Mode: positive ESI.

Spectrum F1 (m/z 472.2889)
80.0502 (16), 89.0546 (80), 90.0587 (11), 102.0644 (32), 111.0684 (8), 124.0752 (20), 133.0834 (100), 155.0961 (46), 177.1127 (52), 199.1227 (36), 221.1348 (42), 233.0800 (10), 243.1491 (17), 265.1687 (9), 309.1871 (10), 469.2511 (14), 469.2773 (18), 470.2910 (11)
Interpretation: Low-mass fragments fit 102.0644 C3H8N3O+, 80.0502 C5H6N+. Eluted at 2.9 min.

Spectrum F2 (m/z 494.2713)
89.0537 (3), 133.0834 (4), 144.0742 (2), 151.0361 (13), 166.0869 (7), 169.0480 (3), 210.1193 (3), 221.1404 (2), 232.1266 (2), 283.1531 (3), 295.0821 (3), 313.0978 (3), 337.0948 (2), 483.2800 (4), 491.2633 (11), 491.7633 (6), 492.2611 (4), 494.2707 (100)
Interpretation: Best ion formula, uncertain: C26H40NO8+. This ion alone may not settle the call. Eluted at 2.9 min.

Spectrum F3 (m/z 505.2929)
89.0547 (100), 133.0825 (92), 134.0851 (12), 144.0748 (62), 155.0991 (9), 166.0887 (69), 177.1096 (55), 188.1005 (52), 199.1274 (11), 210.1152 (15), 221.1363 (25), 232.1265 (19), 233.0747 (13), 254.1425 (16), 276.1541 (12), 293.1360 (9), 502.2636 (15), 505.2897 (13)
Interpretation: Low-mass fragments fit 144.0748 C5H10N3O2+. Eluted at 2.9 min.

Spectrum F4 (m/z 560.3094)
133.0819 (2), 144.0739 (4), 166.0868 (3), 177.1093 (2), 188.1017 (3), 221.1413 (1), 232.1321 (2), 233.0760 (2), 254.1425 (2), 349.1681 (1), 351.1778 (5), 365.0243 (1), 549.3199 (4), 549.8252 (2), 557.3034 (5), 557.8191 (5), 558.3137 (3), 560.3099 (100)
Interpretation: Best ion formula, uncertain: C27H46NO11+. This scan alone may not settle the call. Eluted at 3.0 min.

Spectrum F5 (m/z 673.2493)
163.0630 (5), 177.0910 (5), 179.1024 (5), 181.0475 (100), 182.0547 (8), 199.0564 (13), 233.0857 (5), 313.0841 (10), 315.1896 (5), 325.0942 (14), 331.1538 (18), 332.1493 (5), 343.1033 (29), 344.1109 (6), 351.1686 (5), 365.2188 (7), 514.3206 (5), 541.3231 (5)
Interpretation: C34H41O14+; most likely C34H40O14 as [M+H]+. No structure assigned. This scan alone may not settle the call. Confidence 0.86. Eluted at 3.0 min.
Peaks: 177.0910 C11H13O2+; 181.0475 C9H9O4+; 313.0841 C21H13O3+; 331.1538 C19H23O5+; 343.1033 C15H19O9+

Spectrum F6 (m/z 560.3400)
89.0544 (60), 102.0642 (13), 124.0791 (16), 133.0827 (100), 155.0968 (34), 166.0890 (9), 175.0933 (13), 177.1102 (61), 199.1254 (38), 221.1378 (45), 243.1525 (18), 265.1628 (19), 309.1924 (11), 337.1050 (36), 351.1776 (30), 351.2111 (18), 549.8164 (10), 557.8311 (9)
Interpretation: Low-mass fragments fit 102.0642 C3H8N3O+. Eluted at 3.0 min.

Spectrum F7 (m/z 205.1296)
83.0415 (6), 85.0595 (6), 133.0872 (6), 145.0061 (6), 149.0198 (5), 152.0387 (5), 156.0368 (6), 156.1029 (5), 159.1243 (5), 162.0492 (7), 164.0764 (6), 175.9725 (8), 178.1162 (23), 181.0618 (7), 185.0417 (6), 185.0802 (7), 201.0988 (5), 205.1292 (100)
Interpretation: The ion is C10H18N2NaO+. This scan alone may not settle the call. Eluted at 3.0 min.

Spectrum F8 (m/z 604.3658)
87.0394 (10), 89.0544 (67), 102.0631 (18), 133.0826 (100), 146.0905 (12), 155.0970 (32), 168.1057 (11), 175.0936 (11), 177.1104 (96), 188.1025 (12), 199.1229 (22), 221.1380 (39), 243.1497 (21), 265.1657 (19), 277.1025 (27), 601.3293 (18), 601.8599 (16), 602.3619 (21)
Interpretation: Low-mass fragments fit 146.0905 C5H12N3O2+. Eluted at 3.0 min.

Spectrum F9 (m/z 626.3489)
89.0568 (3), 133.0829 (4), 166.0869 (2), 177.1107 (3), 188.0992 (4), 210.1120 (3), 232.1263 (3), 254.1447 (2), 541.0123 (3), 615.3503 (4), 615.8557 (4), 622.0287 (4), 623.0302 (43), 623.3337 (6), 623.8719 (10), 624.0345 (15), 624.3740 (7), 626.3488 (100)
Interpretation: Best ion formula, uncertain: C32H52NO11+. This scan alone may not settle the call. Eluted at 3.0 min.

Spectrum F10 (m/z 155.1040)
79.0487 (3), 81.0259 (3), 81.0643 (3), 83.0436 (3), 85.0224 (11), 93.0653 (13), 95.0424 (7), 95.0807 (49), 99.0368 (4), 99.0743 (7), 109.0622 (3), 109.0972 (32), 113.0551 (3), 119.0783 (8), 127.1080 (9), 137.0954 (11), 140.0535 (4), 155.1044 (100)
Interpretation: Mass differences fit CO to 127.1080, CH2O2 to 109.0972. Eluted at 3.1 min.

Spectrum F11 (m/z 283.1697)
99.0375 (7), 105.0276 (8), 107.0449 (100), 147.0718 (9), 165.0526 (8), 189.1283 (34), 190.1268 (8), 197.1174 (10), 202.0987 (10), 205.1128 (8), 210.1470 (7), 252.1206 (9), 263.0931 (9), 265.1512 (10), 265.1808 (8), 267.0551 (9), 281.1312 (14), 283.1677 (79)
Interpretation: Best ion formula, uncertain: C19H23O2+. Eluted at 3.1 min.

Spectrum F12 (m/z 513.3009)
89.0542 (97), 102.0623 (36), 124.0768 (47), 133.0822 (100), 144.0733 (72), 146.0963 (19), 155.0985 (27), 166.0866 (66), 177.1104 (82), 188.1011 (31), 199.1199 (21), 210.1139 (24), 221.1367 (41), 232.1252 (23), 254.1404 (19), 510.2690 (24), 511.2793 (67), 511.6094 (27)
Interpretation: Low-mass fragments fit 146.0963 C10H12N+, 124.0768 C7H10NO+. Eluted at 3.1 min.

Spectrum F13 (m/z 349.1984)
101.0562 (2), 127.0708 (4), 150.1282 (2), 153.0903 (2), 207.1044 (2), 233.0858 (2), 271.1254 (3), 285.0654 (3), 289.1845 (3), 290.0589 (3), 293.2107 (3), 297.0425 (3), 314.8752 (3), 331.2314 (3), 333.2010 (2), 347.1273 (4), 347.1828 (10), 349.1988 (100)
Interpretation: The ion is C20H29O5+. This scan alone may not settle the call. Eluted at 3.1 min.

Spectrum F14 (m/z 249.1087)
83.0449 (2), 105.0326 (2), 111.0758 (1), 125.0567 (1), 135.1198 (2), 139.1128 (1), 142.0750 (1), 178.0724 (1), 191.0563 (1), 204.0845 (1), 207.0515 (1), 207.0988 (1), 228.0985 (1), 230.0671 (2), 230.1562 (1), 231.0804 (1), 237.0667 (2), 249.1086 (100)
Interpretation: The ion is C12H18NaO4+. This ion alone may not settle the call. Eluted at 3.1 min.

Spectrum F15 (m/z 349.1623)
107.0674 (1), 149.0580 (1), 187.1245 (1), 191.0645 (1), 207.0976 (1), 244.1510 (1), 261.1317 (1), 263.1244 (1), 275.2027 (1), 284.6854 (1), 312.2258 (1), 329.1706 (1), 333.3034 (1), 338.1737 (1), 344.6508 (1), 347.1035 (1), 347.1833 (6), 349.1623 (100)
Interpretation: Not annotated. Eluted at 3.2 min.

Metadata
Sample origin: Homo sapiens
Instrument: maXis
Study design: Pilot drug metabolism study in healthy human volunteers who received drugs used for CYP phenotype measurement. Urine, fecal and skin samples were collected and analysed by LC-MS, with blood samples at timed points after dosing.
Material: skin
Clinical group: healthy
Project: DrugMetabolism
Tags: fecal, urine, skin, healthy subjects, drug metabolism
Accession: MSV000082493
